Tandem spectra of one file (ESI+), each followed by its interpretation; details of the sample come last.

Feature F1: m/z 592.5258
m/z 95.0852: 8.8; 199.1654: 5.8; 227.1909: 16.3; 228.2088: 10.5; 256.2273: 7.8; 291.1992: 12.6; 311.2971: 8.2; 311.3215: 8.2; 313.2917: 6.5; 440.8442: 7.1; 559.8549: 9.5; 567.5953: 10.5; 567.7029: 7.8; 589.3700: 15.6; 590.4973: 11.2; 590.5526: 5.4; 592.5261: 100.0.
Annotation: Best ion formula, uncertain: C37H70NO4+. A better scan would help confirm this. It comes off at 580 s.

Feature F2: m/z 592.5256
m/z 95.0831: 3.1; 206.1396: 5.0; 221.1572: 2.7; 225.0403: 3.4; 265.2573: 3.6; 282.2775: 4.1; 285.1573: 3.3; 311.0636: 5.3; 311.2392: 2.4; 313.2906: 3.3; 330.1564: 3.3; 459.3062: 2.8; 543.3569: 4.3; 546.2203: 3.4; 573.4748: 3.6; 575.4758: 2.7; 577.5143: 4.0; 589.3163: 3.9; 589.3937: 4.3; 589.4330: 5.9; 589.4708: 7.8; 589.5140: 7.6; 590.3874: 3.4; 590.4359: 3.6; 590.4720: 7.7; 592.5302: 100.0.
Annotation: Best ion formula, uncertain: C37H70NO4+. A better scan would help confirm this. It comes off at 582 s.

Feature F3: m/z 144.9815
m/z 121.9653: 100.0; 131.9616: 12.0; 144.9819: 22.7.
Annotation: Likely inorganic or metal-containing ion. It comes off at 583 s.

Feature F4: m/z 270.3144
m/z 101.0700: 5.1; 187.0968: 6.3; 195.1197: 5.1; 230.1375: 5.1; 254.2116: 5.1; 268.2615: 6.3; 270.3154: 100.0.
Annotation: Best ion formula, uncertain: C18H40N+. A better scan would help confirm this. It comes off at 585 s.

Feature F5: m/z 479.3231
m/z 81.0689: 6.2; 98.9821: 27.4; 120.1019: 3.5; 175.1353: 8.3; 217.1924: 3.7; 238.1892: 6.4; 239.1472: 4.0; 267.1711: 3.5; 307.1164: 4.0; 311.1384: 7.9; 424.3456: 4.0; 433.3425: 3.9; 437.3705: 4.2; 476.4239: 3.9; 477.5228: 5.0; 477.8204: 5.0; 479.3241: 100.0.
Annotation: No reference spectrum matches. No formula scored well. Fragments with one fitting formula: 120.1019 C5H14NO2+, 81.0689 C6H9+. It comes off at 585 s.

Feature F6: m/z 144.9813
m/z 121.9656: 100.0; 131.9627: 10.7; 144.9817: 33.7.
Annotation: Likely inorganic or metal-containing ion. It comes off at 586 s.

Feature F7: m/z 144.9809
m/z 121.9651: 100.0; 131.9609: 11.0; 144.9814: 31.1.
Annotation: Likely inorganic or metal-containing ion. It comes off at 587 s.

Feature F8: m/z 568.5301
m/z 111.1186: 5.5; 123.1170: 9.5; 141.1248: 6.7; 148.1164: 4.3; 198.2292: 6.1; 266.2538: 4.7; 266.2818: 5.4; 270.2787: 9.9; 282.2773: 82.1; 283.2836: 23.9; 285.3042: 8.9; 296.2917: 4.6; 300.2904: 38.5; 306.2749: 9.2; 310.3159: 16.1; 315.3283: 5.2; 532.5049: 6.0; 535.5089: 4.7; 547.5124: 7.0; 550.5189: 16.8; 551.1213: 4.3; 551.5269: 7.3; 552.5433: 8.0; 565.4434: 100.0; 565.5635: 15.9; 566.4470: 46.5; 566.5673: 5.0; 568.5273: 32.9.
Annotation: Ion formula C35H70NO4+; adduct and structure open. Some main peaks are unassigned, so the spectrum may be mixed. It comes off at 587 s.

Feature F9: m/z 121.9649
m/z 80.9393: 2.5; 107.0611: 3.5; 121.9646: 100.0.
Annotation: Likely inorganic or metal-containing ion. A better scan would help confirm this. It comes off at 587 s.

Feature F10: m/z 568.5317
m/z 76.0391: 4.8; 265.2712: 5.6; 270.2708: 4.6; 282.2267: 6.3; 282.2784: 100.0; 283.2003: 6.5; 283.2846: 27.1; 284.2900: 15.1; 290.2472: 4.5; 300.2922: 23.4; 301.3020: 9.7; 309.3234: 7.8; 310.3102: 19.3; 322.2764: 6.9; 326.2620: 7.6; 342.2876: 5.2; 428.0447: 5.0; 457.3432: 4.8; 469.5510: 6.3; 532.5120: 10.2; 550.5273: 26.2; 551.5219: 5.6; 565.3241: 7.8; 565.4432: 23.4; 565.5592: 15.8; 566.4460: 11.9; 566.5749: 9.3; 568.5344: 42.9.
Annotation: Tentatively the lipid Cer 35:1;O3 (C35H69NO4, [M+H]+). It comes off at 588 s.

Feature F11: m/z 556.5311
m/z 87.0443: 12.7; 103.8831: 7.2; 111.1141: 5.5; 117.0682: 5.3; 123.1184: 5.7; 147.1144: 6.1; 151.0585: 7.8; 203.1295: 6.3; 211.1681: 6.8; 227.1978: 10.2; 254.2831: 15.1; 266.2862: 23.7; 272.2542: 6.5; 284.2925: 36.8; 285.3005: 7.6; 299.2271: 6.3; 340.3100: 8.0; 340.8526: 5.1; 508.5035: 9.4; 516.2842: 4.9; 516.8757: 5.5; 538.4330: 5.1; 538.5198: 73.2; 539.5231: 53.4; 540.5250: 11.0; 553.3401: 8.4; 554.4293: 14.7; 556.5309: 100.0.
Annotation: Tentatively the lipid Cer 34:0;O3 (C34H69NO4, [M+H]+). It comes off at 589 s.
Annotated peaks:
  m/z 556.5309 precursor
  m/z 538.5198 C34H68NO3+ (H2O lost)
  m/z 284.2925 C18H38NO+
  m/z 254.2831 C17H36N+
  m/z 211.1681 C13H23O2+
  m/z 87.0443 C4H7O2+

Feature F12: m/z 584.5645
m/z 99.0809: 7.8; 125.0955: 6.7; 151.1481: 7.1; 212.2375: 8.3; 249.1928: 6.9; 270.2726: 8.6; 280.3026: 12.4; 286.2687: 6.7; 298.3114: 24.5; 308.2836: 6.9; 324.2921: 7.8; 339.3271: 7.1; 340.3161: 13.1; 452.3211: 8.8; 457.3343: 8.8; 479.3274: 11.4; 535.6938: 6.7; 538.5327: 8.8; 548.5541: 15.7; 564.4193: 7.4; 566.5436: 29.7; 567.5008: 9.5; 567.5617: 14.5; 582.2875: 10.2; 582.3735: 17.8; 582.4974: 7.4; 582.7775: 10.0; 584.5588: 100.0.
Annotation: Ion formula C36H74NO4+; adduct and structure open. A better scan would help confirm this. It comes off at 592 s.

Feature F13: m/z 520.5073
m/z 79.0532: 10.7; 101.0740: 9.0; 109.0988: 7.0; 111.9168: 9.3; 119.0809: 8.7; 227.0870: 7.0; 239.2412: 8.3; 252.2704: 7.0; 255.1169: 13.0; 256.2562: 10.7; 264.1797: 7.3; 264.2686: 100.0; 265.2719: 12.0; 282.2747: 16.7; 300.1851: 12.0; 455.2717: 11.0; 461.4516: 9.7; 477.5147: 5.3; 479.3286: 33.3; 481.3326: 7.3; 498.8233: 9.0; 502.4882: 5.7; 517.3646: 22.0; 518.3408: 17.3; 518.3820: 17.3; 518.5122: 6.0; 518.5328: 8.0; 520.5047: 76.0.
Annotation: Ion formula C34H66NO2+; adduct and structure open. It comes off at 593 s.

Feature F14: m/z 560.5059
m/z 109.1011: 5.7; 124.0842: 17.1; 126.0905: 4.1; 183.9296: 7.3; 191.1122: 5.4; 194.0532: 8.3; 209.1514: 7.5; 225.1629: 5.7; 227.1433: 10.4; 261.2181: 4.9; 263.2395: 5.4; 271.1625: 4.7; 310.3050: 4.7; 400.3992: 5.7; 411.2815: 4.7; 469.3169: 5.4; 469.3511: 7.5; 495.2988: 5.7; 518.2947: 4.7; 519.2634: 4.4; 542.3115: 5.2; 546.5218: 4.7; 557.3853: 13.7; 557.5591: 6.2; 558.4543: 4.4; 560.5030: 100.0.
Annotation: Ion formula C36H66NO3+; adduct and structure open. A better scan would help confirm this. It comes off at 593 s.

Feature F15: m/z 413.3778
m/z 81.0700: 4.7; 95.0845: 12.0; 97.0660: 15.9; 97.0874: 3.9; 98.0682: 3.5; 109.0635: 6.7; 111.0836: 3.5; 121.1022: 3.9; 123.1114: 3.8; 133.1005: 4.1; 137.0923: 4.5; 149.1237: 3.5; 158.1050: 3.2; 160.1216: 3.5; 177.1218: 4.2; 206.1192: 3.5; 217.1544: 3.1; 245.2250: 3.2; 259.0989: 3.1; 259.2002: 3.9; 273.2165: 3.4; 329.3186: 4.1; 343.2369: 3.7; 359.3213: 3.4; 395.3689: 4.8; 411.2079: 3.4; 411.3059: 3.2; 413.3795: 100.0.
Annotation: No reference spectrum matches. No formula scored well. Fragments with one fitting formula: 133.1005 C10H13+, 95.0845 C7H11+, 81.0700 C6H9+. It comes off at 594 s.

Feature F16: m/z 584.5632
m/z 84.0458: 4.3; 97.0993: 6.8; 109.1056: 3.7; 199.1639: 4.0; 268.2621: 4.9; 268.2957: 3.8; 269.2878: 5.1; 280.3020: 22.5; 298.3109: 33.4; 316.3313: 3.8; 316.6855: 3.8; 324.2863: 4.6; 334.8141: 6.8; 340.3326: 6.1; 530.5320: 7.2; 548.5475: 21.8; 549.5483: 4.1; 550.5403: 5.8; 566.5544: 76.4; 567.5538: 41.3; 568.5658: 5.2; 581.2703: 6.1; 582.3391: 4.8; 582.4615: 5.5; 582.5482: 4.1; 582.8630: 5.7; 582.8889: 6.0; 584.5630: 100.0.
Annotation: Ion formula C36H74NO4+; adduct and structure open. A better scan would help confirm this. It comes off at 594 s.

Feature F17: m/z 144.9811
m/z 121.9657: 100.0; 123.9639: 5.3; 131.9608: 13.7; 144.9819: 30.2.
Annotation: Likely inorganic or metal-containing ion. It comes off at 594 s.

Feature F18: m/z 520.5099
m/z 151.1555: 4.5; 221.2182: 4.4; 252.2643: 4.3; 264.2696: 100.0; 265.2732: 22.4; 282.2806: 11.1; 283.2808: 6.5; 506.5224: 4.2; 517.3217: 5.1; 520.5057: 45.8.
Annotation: Ion formula C34H66NO2+; adduct and structure open. A better scan would help confirm this. It comes off at 595 s.

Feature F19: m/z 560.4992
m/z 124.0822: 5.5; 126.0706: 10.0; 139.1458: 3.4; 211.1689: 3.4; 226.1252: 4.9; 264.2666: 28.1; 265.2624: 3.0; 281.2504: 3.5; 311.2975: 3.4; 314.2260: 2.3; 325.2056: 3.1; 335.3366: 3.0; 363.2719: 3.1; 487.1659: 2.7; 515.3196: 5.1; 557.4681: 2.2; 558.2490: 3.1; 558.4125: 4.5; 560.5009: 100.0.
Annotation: Ion formula C34H67NNaO3+; adduct and structure open. Another ion of the same compound would help confirm this. It comes off at 596 s.

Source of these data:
Species: Homo sapiens
MS platform: maXis
Preparation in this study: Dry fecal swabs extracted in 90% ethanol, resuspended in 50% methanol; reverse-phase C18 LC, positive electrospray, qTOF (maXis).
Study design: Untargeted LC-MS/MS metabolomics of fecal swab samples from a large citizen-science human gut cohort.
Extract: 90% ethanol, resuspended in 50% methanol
Clinical group: unhealthy (not otherwise specified)
Material: feces
Data set: AmericanGut3K dataset
Repository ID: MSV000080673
